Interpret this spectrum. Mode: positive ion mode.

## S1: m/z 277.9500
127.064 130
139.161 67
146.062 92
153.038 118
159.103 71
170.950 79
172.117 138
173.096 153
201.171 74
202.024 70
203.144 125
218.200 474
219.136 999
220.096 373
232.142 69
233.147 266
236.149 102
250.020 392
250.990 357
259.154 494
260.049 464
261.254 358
Likely inorganic or metal-containing ion. This scan alone may not settle the call. Estimated probability 0.78. Retention 0.6 min.

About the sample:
MS platform: LTQ Velos ETD
Study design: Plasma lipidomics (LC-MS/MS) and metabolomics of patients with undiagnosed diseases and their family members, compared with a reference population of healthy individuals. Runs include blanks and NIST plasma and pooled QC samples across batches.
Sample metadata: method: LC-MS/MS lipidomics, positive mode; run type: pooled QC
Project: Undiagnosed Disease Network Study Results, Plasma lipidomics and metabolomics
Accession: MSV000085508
